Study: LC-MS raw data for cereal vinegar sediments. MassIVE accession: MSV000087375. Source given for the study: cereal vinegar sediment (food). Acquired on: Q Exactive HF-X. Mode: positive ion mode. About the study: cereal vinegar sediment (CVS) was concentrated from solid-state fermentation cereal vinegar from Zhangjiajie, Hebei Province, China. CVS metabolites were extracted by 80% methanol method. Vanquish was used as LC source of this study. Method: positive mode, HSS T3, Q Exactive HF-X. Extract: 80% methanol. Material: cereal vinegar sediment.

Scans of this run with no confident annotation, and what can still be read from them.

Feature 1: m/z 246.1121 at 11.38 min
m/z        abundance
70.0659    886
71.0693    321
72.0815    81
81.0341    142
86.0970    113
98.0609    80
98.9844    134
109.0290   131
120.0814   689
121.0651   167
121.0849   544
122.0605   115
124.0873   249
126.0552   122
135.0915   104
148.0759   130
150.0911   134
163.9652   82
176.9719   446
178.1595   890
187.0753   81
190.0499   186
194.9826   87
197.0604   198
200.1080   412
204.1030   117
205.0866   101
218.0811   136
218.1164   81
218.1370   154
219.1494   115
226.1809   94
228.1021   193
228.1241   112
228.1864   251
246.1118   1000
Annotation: Best ion formula, uncertain: C14H16NO3+. (p = 0.82).
Peak formulas, by exact mass: 70.0659 C4H8N+ (loss of C10H8O3) | 72.0815 C4H10N+ (loss of C10H6O3) | 81.0341 C5H5O+ (loss of C9H11NO2) | 98.0609 C5H8NO+ (loss of C9H8O2) | 109.0290 C6H5O2+ (loss of C8H11NO) | 120.0814 C8H10N+ (loss of C6H6O3) | 121.0651 C8H9O+ (loss of C6H7NO2) | 122.0605 C7H8NO+ (loss of C7H8O2) | 126.0552 C6H8NO2+ (loss of C8H8O) | 148.0759 C9H10NO+ (loss of C5H6O2) | 150.0911 C9H12NO+ (loss of C5H4O2) | 187.0753 C12H11O2+ (loss of C2H5NO) | 190.0499 C10H8NO3+ (loss of C4H8) | 197.0604 C13H9O2+ (loss of CH7NO) | 200.1080 C13H14NO+ (loss of CH2O2) | 204.1030 C12H14NO2+ (loss of C2H2O) | 205.0866 C12H13O3+ (loss of C2H3N) | 218.0811 C12H12NO3+ (loss of C2H4) | 228.1021 C14H14NO2+ (loss of H2O) | 246.1118 C14H16NO3+ precursor

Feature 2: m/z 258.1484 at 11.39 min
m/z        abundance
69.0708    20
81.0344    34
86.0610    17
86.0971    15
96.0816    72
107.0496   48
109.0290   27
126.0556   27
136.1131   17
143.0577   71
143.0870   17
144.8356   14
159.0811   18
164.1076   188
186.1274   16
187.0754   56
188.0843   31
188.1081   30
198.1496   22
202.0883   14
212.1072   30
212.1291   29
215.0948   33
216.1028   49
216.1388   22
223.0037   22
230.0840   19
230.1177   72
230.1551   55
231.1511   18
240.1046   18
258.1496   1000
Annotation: Best ion formula, uncertain: C16H20NO2+. (p = 0.89).
Peak formulas, by exact mass: 69.0708 C5H9+ (loss of C11H11NO2) | 81.0344 C5H5O+ (loss of C11H15NO) | 86.0610 C4H8NO+ (loss of C12H12O) | 86.0971 C5H12N+ (loss of C11H8O2) | 96.0816 C6H10N+ (loss of C10H10O2) | 107.0496 C7H7O+ (loss of C9H13NO) | 109.0290 C6H5O2+ (loss of C10H15N) | 126.0556 C6H8NO2+ (loss of C10H12) | 136.1131 C9H14N+ (loss of C7H6O2) | 143.0870 C11H11+ (loss of C5H9NO2) | 159.0811 C11H11O+ (loss of C5H9NO) | 164.1076 C10H14NO+ (loss of C6H6O) | 187.0754 C12H11O2+ (loss of C4H9N) | 188.0843 C12H12O2+• | 188.1081 C12H14NO+ (loss of C4H6O) | 212.1072 C14H14NO+ (loss of C2H6O) | 215.0948 C13H13NO2+• | 216.1028 C13H14NO2+ (loss of C3H6) | 216.1388 C14H18NO+ (loss of C2H2O) | 230.1177 C14H16NO2+ (loss of C2H4) | 230.1551 C15H20NO+ (loss of CO) | 258.1496 C16H20NO2+ precursor

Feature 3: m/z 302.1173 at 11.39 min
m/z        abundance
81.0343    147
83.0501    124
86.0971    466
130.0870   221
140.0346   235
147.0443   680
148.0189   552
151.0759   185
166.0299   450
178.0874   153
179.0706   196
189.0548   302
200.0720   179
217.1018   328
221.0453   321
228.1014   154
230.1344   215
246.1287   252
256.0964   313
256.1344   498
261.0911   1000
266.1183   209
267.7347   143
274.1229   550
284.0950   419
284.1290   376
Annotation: Neutral losses: CO to 274.1229. Small ions: 140.0346 C6H6NO3+, 130.0870 C6H12NO2+, 86.0971 C5H12N+, 81.0343 C5H5O+. Often a marker: 86.0971 (leucine or isoleucine immonium); isomers are possible. No confident formula. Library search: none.

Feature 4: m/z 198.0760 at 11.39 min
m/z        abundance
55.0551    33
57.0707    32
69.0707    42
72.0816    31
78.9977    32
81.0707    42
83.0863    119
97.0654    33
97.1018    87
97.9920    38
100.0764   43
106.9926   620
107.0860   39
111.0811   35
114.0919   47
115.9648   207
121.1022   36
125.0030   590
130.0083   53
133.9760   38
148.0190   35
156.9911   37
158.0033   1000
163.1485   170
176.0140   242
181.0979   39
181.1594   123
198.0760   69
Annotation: Small ions: 83.0863 C6H11+. No confident formula. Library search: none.

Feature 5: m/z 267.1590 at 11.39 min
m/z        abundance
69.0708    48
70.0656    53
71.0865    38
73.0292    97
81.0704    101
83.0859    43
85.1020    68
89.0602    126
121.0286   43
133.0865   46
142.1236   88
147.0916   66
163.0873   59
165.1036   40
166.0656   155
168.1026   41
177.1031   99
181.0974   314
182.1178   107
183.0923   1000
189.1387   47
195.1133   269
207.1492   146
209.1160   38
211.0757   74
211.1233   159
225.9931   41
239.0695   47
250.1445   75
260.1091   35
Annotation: Best ion formula, uncertain: C15H23O4+.

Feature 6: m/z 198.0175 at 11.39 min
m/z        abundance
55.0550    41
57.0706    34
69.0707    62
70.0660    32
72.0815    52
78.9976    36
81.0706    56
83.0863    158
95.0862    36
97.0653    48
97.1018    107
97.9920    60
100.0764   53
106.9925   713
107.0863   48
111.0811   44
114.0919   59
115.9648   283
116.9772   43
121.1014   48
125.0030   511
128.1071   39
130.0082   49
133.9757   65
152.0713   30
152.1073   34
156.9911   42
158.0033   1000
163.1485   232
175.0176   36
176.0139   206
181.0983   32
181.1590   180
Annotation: No confident formula. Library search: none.

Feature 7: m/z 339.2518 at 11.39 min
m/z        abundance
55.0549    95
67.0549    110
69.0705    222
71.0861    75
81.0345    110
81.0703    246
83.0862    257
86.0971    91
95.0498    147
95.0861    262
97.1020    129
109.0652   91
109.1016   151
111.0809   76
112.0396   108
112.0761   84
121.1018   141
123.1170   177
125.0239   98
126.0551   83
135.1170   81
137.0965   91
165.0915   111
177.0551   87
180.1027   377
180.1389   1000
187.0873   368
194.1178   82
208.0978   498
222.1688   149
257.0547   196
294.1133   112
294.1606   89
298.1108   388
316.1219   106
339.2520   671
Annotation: Small ions: 137.0965 C9H13O+, 135.1170 C10H15+, 126.0551 C6H8NO2+, 125.0239 C6H5O3+, 123.1170 C9H15+, 121.1018 C9H13+, 112.0761 C6H10NO+, 112.0396 C5H6NO2+, 111.0809 C7H11O+, 109.1016 C8H13+, 109.0652 C7H9O+, 97.1020 C7H13+, 95.0861 C7H11+, 95.0498 C6H7O+, 86.0971 C5H12N+, 83.0862 C6H11+, 81.0703 C6H9+, 71.0861 C5H11+, 69.0705 C5H9+, 67.0549 C5H7+, 55.0549 C4H7+. No confident formula. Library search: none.

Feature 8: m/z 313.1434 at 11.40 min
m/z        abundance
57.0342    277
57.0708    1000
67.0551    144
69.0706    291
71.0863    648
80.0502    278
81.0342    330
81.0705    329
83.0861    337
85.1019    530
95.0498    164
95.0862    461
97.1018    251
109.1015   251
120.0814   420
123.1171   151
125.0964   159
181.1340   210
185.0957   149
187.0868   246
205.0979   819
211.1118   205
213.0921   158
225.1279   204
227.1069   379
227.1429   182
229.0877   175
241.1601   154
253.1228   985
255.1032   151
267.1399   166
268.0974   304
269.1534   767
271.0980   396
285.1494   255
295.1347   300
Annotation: Neutral losses: H2O to 295.1347, CO to 285.1494, C3H6 to 271.0980, C2H4O2 to 253.1228. Small ions: 125.0964 C8H13O+, 123.1171 C9H15+, 120.0814 C8H10N+, 109.1015 C8H13+, 97.1018 C7H13+, 95.0862 C7H11+, 95.0498 C6H7O+, 85.1019 C6H13+, 83.0861 C6H11+, 81.0705 C6H9+, 81.0342 C5H5O+, 80.0502 C5H6N+, 71.0863 C5H11+, 69.0706 C5H9+, 57.0342 C3H5O+. Often a marker: 120.0814 (phenylalanine immonium); isomers are possible. No confident formula. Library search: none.

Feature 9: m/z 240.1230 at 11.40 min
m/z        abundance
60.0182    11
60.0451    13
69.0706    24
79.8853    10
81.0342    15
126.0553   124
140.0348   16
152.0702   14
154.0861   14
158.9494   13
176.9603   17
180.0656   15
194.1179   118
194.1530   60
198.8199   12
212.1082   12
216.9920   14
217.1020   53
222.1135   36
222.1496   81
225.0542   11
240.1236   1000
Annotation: Best ion formula, uncertain: C12H18NO4+. (p = 0.89).
Peak formulas, by exact mass: 60.0451 C2H6NO+ (loss of C10H12O3) | 69.0706 C5H9+ (loss of C7H9NO4) | 81.0342 C5H5O+ (loss of C7H13NO3) | 126.0553 C6H8NO2+ (loss of C6H10O2) | 140.0348 C6H6NO3+ (loss of C6H12O) | 154.0861 C8H12NO2+ (loss of C4H6O2) | 180.0656 C9H10NO3+ (loss of C3H8O) | 194.1179 C11H16NO2+ (loss of CH2O2) | 222.1135 C12H16NO3+ (loss of H2O) | 240.1236 C12H18NO4+ precursor

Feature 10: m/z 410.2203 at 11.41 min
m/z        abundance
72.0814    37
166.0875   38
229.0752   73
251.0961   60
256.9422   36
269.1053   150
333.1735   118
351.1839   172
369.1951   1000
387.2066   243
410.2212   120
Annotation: Candidate ion formulas, none certain: C18H36NO7S+ 0.30. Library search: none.

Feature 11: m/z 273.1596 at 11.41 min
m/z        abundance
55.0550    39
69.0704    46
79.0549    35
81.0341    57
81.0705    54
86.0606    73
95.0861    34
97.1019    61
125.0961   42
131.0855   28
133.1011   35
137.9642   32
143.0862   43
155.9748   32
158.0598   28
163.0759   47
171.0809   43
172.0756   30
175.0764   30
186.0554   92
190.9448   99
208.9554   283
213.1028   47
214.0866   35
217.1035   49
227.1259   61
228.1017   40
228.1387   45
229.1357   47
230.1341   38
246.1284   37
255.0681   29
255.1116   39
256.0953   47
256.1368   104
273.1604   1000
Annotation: Neutral losses: CH3NO to 228.1387, C3H9N to 214.0866. Small ions: 143.0862 C11H11+, 125.0961 C8H13O+, 97.1019 C7H13+, 95.0861 C7H11+, 86.0606 C4H8NO+, 81.0705 C6H9+, 81.0341 C5H5O+, 79.0549 C6H7+, 69.0704 C5H9+, 55.0550 C4H7+. No confident formula. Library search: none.

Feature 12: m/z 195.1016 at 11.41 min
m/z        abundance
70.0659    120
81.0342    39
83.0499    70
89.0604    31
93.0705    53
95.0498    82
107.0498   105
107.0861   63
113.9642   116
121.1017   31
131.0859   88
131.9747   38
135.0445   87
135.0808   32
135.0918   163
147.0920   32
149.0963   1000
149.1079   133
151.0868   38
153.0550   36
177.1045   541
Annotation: Neutral losses: CH2O2 to 149.0963. Small ions: 149.1079 C9H13N2+, 149.0963 C10H13O+, 135.0918 C8H11N2+, 131.0859 C10H11+, 107.0861 C8H11+, 107.0498 C7H7O+, 95.0498 C6H7O+, 93.0705 C7H9+, 83.0499 C5H7O+, 70.0659 C4H8N+. No confident formula. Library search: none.

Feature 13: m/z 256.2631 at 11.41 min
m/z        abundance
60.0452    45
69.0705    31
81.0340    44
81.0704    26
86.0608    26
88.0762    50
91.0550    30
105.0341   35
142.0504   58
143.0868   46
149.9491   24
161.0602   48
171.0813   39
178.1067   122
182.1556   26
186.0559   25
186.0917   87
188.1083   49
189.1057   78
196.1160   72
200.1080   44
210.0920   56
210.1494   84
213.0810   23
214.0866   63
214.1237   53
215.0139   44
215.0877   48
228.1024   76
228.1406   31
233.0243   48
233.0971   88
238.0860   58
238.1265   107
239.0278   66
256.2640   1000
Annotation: Small ions: 88.0762 C4H10NO+, 86.0608 C4H8NO+, 69.0705 C5H9+, 60.0452 C2H6NO+. No confident formula. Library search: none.

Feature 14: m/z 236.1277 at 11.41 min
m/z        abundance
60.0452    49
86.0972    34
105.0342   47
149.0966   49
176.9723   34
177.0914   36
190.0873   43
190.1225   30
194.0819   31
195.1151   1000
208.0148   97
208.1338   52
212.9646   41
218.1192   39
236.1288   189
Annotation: Composition C13H18NO3+; not identified further. This ion alone may not settle the call. Much of the strong signal is not assigned to this ion.

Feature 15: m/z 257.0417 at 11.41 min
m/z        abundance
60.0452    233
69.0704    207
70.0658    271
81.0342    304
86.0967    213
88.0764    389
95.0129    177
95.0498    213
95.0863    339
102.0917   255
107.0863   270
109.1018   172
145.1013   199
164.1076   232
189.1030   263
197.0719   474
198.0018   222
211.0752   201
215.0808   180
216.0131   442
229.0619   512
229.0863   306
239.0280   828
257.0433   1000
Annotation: Small ions: 95.0498 C6H7O+, 95.0129 C5H3O2+, 81.0342 C5H5O+, 69.0704 C5H9+. No confident formula. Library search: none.
